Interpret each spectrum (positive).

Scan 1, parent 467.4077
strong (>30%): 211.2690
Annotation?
Best ion formula, uncertain: C29H55O4+. This scan alone may not settle the call. Observed at 1512 s.

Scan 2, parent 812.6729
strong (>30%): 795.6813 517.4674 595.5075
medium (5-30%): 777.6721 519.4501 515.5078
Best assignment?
Best ion formula, uncertain: C51H90NO6+. This scan alone may not settle the call. Observed at 1513 s.

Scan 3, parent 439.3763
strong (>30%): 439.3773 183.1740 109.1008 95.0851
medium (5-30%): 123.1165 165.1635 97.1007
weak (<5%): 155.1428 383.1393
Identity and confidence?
Best ion formula, uncertain: C27H51O4+. Likely class: Glycerolipids. Possibly formed in the source. Observed at 1514 s.
Assigned peaks: 95.0851 C7H11+ | 97.1007 C7H13+ | 109.1008 C8H13+ | 123.1165 C9H15+ | 155.1428 C10H19O+ | 165.1635 C12H21+ | 183.1740 C12H23O+ | 439.3773 C27H51O4+ (precursor)

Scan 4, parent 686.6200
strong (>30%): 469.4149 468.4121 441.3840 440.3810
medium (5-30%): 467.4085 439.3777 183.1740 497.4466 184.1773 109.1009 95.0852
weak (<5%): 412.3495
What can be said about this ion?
Fragments with one fitting formula: 109.1009 C8H13+, 95.0852 C7H11+. Observed at 1514 s.

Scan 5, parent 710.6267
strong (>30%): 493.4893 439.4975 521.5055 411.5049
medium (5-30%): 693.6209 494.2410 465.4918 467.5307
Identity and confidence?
The ion is C43H84NO6+. This scan alone may not settle the call. Observed at 1515 s.

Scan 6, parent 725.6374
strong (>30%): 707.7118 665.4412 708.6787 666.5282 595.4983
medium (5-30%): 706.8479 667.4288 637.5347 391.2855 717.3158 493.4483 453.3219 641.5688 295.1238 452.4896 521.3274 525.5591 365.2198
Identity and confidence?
The ion is C43H85N2O6+. This ion alone may not settle the call. Observed at 1517 s.

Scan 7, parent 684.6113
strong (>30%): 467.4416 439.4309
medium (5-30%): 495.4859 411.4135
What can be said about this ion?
The ion is C41H82NO6+. This scan alone may not settle the call. Observed at 1519 s.

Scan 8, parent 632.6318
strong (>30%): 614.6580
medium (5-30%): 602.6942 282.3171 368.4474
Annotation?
Reads as inorganic or metal-containing ion. Observed at 1519 s.

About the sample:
Species: Homo sapiens
Instrument: LTQ Velos ETD
Sample: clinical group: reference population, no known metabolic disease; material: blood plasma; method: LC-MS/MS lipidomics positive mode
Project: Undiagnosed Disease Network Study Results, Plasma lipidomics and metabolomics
